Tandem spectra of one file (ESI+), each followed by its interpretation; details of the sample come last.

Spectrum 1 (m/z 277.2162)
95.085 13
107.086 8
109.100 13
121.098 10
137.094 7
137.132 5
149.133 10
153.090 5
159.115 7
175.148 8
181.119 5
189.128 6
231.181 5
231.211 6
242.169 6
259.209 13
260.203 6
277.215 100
The ion is C18H29O2+. Retention time: 269 s.

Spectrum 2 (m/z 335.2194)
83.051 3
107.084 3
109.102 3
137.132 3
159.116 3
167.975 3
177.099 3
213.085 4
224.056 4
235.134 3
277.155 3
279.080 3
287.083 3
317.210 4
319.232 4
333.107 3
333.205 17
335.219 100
Best ion formula, uncertain: C18H32NaO4+. A better scan would help confirm this. Retention time: 269 s.

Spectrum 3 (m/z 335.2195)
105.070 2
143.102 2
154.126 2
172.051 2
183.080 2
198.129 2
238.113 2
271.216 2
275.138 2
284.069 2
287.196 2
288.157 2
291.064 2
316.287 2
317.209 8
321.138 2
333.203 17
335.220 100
Best ion formula, uncertain: C18H32NaO4+. Retention time: 270 s.

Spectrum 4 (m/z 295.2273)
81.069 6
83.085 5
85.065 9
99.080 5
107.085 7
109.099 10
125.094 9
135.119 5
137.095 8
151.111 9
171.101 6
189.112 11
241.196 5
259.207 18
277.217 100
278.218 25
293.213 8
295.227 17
The ion is C18H31O3+. Retention time: 271 s.

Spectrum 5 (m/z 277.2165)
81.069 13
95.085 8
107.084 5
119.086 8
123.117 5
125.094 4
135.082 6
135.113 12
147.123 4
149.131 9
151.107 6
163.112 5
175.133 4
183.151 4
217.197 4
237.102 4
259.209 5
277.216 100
The ion is C18H29O2+. Retention time: 271 s.

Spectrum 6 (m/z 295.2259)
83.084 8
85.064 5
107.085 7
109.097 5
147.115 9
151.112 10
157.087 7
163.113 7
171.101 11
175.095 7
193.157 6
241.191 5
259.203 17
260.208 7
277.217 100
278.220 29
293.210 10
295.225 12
Best ion formula, uncertain: C18H31O3+. Retention time: 272 s.

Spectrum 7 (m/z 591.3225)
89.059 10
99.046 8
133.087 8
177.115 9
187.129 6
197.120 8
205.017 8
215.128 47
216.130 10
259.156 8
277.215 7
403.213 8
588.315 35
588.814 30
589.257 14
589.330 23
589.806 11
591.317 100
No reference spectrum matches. No confident formula. Fragments with one fitting formula: 89.059 C4H9O2+. Possible markers: 89.059 (polyethylene glycol unit). Retention time: 274 s.

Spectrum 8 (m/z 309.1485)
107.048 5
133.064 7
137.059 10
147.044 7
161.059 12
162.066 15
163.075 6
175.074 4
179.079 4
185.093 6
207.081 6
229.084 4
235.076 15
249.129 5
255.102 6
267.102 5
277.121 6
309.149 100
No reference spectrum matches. No confident formula. Mass differences fit CH4O to 277.121, C3H6 to 267.102. Retention time: 276 s.

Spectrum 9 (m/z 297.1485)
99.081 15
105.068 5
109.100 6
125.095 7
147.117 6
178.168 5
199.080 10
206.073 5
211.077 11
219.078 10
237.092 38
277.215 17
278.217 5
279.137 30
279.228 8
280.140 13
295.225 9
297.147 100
Best ion formula, uncertain: C19H21O3+. Retention time: 279 s.

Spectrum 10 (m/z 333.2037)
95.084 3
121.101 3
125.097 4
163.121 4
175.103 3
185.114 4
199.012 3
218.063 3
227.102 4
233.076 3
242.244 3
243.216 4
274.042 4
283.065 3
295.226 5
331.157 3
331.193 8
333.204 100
Best ion formula, uncertain: C18H30NaO4+. A better scan would help confirm this. Retention time: 281 s.

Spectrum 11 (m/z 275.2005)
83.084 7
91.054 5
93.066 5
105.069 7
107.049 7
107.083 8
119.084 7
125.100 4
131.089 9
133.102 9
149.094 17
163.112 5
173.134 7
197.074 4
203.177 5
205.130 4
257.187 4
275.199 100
The ion is C18H27O2+. Retention time: 283 s.

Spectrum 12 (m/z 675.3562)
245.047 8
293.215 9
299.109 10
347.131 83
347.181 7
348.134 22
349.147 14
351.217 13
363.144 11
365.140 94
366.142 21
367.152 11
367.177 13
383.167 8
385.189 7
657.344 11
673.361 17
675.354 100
Best ion formula, uncertain: C33H55O14+. A better scan would help confirm this. Retention time: 283 s.

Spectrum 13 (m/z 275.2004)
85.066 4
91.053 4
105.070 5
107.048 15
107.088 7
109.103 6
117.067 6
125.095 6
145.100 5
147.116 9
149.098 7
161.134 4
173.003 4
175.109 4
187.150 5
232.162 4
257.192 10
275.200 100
The ion is C18H27O2+. Retention time: 284 s.

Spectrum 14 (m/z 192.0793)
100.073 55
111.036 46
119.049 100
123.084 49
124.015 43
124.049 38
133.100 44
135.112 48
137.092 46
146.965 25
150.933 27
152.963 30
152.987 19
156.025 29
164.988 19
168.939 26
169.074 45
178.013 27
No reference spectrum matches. No confident formula. Retention time: 284 s.

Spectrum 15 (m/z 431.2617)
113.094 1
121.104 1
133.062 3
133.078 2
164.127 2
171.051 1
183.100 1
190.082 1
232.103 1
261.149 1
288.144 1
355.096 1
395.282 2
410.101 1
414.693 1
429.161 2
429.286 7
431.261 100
Best ion formula, uncertain: C20H40NaO8+. This ion alone may not settle the call. Retention time: 285 s.

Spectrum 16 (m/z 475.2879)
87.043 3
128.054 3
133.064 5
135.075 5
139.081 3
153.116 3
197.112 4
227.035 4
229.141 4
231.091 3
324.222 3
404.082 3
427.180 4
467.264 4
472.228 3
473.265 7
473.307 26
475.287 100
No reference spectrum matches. No confident formula. Fragments with one fitting formula: 87.043 C4H7O2+. Retention time: 287 s.

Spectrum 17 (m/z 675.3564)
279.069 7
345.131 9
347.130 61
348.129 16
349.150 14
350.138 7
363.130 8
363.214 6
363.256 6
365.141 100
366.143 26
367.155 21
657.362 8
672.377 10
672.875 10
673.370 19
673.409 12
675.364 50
Best ion formula, uncertain: C33H55O14+. A better scan would help confirm this. Retention time: 287 s.

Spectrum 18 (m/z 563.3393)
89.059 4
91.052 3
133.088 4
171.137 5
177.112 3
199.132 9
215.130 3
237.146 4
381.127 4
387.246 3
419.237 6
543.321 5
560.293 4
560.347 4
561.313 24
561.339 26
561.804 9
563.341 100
Best ion formula, uncertain: C26H52NaO11+. This ion alone may not settle the call. Retention time: 288 s.

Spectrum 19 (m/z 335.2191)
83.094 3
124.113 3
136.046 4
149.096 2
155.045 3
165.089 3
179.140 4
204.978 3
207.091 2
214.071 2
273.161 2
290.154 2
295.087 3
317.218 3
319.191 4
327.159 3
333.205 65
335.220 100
Best ion formula, uncertain: C18H32NaO4+. A better scan would help confirm this. Retention time: 290 s.

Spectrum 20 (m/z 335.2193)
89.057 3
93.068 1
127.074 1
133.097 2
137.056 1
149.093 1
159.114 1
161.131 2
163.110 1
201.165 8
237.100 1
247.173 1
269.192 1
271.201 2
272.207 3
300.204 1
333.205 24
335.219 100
Best ion formula, uncertain: C18H32NaO4+. Retention time: 291 s.

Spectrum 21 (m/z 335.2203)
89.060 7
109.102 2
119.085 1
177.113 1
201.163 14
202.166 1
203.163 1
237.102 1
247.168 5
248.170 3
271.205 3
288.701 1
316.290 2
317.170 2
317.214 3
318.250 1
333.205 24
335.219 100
The ion is C20H31O4+. A better scan would help confirm this. Retention time: 292 s.

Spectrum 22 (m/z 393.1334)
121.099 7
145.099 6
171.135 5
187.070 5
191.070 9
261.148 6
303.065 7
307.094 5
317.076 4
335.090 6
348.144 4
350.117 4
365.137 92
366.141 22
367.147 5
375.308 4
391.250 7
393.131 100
[M+H-H2O]+ of C23H22O7; probably [IIN-based: Match], C=C(C)C1Cc2c(ccc3c2OC2COc4cc(OC)c(OC)cc4C2(O)C3=O)O1 or a near isomer. Likely class: Isoflavonoids. Retention time: 294 s.
Structure candidates for C23H22O7 [M+H-H2O]+, most likely first: [IIN-based: Match], C=C(C)C1Cc2c(ccc3c2OC2COc4cc(OC)c(OC)cc4C2(O)C3=O)O1: 26%; Tephrosin, COc1cc2c(cc1OC)C1(O)C(=O)c3ccc4c(c3OC1CO2)C=CC(C)(C)O4: 11%; Sarcolobine, COc1cc2c(cc1OC)C1(O)C(=O)c3ccc4c(c3OC1CO2)C1C(O4)C1(C)C: 9%; COc1cc2c(cc1OC)C1(O)C(=O)c3ccc4oc(C(C)C)cc4c3OC1CO2: 9%; something else: 45%
Annotated peaks: 393.131 precursor; 365.137 C22H21O5+ (CO lost); 335.090 C20H15O5+ (C3H6O lost); 303.065 C19H11O4+ (C4H10O2 lost); 191.070 C11H11O3+

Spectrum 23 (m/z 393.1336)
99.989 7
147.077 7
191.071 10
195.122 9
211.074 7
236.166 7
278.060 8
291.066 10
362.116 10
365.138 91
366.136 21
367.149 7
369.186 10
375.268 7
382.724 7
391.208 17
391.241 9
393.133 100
Best ion formula, uncertain: C23H21O6+. Retention time: 295 s.
Annotated peaks: 393.133 precursor; 365.138 C22H21O5+ (CO lost); 211.074 C14H11O2+

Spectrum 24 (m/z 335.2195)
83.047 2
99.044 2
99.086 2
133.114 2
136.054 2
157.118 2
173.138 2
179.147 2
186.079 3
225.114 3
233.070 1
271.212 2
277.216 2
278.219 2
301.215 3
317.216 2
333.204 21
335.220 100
Best ion formula, uncertain: C18H32NaO4+. Retention time: 295 s.

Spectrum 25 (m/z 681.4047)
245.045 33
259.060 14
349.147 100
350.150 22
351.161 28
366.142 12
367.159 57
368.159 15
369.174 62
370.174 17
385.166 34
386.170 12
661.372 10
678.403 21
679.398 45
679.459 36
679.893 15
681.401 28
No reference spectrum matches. No confident formula. Retention time: 295 s.
